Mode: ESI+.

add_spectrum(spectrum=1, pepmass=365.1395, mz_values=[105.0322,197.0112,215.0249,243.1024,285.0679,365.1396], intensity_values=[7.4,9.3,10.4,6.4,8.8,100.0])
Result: Ion formula probably C20H22NaO5+. This scan alone may not settle the call. Eluted at 370 s.

add_spectrum(spectrum=2, pepmass=497.1814, mz_values=[105.0337,197.0159,233.0813,234.0855,283.0277,285.0671,337.1086,381.0988,382.0985,407.0593,497.1814], intensity_values=[4.8,6.5,29.1,7.7,5.0,8.4,6.7,28.1,5.7,6.0,100.0], ann=["C7H5O+","","","","","","","C19H18NaO7+","","","precursor"])
Result: C25H30NaO9+; most likely C25H30O9 as [M+Na]+. No structure assigned. Likely class: Benzene and substituted derivatives. This scan alone may not settle the call. Eluted at 341 s.

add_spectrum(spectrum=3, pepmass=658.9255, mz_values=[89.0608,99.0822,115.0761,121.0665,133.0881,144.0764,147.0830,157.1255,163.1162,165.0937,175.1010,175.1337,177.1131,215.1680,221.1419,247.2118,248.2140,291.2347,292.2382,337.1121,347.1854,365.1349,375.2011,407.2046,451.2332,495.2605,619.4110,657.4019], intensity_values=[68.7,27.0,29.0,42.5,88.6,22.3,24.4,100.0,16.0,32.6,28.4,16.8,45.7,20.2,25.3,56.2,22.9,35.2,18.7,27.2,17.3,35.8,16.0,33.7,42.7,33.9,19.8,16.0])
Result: By mass alone: 99.0822 C6H11O+, 89.0608 C4H9O2+. Possible markers: 89.0608 (polyethylene glycol unit). Formula: undetermined. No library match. Eluted at 420 s.

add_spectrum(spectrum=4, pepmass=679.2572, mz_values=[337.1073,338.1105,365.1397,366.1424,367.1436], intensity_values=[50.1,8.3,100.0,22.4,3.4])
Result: Candidate ion formulas, none certain: C33H43O15+, score 0.30; C40H39O10+, score 0.12. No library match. Eluted at 330 s.

add_spectrum(spectrum=5, pepmass=337.1081, mz_values=[77.0391,95.0503,96.0525,105.0346,106.0389,107.0415,149.0613,150.0660,151.0674,160.9947,179.0040,180.0073,182.9969,197.0142,198.0179,199.0174,215.0250,216.0284,217.0219,219.0176,233.0345,267.0501,285.0644,337.1086], intensity_values=[1.1,3.2,0.7,31.7,5.5,0.6,20.7,6.4,0.8,2.0,5.6,1.2,1.2,10.6,3.1,0.6,19.3,4.9,1.1,1.6,1.1,0.8,1.9,100.0], ann=["","C6H7O+","","C7H5O+ benzoyl","","","C9H9O2+ (*CCOC(=O)c1ccccc1)","","","","","","","","","","","","","","","","","precursor"])
Result: Likely Diethylene glycol dibenzoate, O=C(OCCOCCOC(=O)c1ccccc1)c1ccccc1 (C18H18O5, [M+Na]+). Likely class: Benzene and substituted derivatives. Eluted at 360 s.
Possible structures for C18H18O5 [M+Na]+ (probability): Diethylene glycol dibenzoate, O=C(OCCOCCOC(=O)c1ccccc1)c1ccccc1, p=88%; not listed, p=12%

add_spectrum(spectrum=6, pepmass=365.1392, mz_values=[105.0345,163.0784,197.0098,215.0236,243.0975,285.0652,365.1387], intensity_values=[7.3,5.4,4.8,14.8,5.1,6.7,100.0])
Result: Ion formula probably C20H22NaO5+. This scan alone may not settle the call. Eluted at 336 s.

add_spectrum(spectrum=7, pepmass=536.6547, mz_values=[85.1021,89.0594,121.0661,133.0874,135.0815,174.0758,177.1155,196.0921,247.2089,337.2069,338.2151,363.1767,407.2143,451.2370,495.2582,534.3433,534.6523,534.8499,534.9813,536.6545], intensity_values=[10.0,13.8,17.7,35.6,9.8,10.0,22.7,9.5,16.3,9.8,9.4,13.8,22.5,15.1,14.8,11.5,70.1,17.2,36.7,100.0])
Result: By mass alone: 89.0594 C4H9O2+, 85.1021 C6H13+. Possible markers: 89.0594 (polyethylene glycol unit). Formula: undetermined. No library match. Eluted at 416 s.

add_spectrum(spectrum=8, pepmass=315.1262, mz_values=[105.0348,106.0365,149.0614,150.0651], intensity_values=[38.8,3.0,100.0,10.5], ann=["C7H5O+","","C9H9O2+",""])
Result: Likely Diethylene glycol dibenzoate, O=C(OCCOCCOC(=O)c1ccccc1)c1ccccc1 or a close isomer (C18H18O5, [M+H]+). Eluted at 398 s.
Possible structures for C18H18O5 [M+H]+ (probability): Diethylene glycol dibenzoate, O=C(OCCOCCOC(=O)c1ccccc1)c1ccccc1, p=45%; not listed, p=55%

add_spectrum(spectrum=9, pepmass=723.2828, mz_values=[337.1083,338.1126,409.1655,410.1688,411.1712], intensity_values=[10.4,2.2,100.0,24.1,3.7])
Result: Candidate ion formulas, none certain: C42H43O11+, score 0.13. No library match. Eluted at 321 s.

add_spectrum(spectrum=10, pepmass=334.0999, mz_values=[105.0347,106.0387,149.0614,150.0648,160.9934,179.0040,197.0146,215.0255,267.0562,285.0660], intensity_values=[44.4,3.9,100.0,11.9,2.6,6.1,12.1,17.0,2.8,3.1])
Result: Formula: undetermined. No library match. Eluted at 361 s.

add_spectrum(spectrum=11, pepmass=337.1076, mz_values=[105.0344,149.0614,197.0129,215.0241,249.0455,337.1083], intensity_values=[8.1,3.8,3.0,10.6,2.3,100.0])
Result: Ion formula probably C18H18NaO5+. Eluted at 323 s.

add_spectrum(spectrum=12, pepmass=343.1571, mz_values=[95.0495,105.0345,106.0378,149.0648,163.0771,164.0804,215.0275], intensity_values=[2.4,100.0,6.5,2.1,99.7,13.3,2.4], ann=["","C7H5O+","","","C10H11O2+","",""])
Result: [M+H]+ of C20H22O5; best candidate, uncertain: Di(propylene glycol) dibenzoate, CC(COCC(C)OC(=O)c1ccccc1)OC(=O)c1ccccc1. Likely class: Benzene and substituted derivatives. Eluted at 403 s.
Possible structures for C20H22O5 [M+H]+ (probability): Di(propylene glycol) dibenzoate, CC(COCC(C)OC(=O)c1ccccc1)OC(=O)c1ccccc1, p=61%; 2-(2-benzoyloxypropoxy)propyl benzoate, CC(COC(=O)c1ccccc1)OCC(C)OC(=O)c1ccccc1, p=11%; 3-(3-benzoyloxypropoxy)propyl benzoate, O=C(OCCCOCCCOC(=O)c1ccccc1)c1ccccc1, p=10%; 2-(1-benzoyloxypropan-2-yloxy)propyl benzoate, CC(COC(=O)c1ccccc1)OC(C)COC(=O)c1ccccc1, p=9%; not listed, p=9%

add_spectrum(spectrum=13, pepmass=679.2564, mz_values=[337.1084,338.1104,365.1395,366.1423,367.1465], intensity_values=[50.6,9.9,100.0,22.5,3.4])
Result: Candidate ion formulas, none certain: C33H43O15+, score 0.18; C28H43N2O17+, score 0.08. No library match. Eluted at 366 s.

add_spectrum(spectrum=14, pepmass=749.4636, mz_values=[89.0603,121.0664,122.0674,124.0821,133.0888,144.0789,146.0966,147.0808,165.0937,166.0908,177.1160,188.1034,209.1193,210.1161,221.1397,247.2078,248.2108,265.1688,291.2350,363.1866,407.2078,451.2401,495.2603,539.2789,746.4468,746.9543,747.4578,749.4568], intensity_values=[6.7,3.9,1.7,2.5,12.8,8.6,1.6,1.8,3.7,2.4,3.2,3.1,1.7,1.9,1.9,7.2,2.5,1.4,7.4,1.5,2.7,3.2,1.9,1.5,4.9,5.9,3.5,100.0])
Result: By mass alone: 89.0603 C4H9O2+. Possible markers: 89.0603 (polyethylene glycol unit). Formula: undetermined. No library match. Eluted at 416 s.

add_spectrum(spectrum=15, pepmass=332.1525, mz_values=[105.0347,106.0384,149.0616,150.0646,197.0152,215.0254], intensity_values=[34.5,4.0,100.0,10.2,6.1,9.8], ann=["C7H5O+ benzoyl","","C9H9O2+ (*CCOC(=O)c1ccccc1)","","",""])
Result: Likely Diethylene glycol dibenzoate, O=C(OCCOCCOC(=O)c1ccccc1)c1ccccc1 (C18H18O5, [M+NH4]+). This ion alone may not settle the call. Eluted at 369 s.

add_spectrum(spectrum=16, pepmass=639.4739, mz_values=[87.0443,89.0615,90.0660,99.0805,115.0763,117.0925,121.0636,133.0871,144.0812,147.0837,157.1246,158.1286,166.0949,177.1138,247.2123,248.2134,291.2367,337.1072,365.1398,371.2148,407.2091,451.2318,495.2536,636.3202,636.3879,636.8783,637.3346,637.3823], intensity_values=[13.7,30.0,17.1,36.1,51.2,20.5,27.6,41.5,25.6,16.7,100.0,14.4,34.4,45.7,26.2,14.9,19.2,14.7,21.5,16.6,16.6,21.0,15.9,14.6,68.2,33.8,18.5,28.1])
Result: By mass alone: 89.0615 C4H9O2+, 87.0443 C4H7O2+. Possible markers: 89.0615 (polyethylene glycol unit). Formula: undetermined. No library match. Eluted at 421 s.

add_spectrum(spectrum=17, pepmass=567.2239, mz_values=[133.0855,149.0622,177.1110,233.0794,241.2208,251.1233,337.1097,347.1109,407.0654,417.0834,445.1875,446.1899,563.8666,564.3752,567.2241], intensity_values=[4.6,4.9,4.5,6.7,7.0,4.5,6.6,21.1,4.3,4.2,17.3,3.8,6.4,4.0,100.0], ann=["C6H13O3+","","C8H17O4+","","","C12H20NaO4+","","","","","","","","","precursor"])
Result: C29H36NaO10+; most likely C29H36O10 as [M+Na]+. No structure assigned. This scan alone may not settle the call. Eluted at 424 s.
Possible structures for C29H36O10 [M+Na]+ (probability): 10-Deacetylbaccatin III, CC(=O)OC12COC1CC(O)C1(C)C(=O)C(O)C3=C(C)C(O)CC(O)(C(OC(=O)c4ccccc4)C21)C3(C)C, p=42%; C=C(C)C12OC3(C)OC1C1C(O)C(C)(O)C(O)C4(O)C(O)C(C)=CC4C1(O3)C(C)C2OC(=O)c1ccccc1, p=4%; not listed, p=54%

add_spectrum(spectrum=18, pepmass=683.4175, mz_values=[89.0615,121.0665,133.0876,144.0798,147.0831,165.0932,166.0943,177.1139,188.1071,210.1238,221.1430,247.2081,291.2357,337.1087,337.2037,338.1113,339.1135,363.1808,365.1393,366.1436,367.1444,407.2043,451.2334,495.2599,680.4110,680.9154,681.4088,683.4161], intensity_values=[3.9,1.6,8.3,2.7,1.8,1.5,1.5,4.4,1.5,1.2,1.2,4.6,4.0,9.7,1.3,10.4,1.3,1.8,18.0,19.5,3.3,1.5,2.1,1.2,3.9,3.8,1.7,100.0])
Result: By mass alone: 89.0615 C4H9O2+. Possible markers: 89.0615 (polyethylene glycol unit). Candidate ion formulas, none certain: C40H59O9+, score 0.13. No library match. Eluted at 417 s.

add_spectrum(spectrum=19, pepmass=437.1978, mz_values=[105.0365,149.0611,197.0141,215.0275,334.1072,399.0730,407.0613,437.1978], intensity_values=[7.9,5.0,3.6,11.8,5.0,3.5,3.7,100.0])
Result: Ion formula probably C24H30NaO6+. This scan alone may not settle the call. Eluted at 348 s.

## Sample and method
Instrument: maXis
Study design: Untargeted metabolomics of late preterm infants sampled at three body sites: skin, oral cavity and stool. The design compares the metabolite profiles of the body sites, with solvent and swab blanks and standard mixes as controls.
Sample metadata: method: C18 RP-UPLC maXis Impact positive mode; run type: blank
Keywords: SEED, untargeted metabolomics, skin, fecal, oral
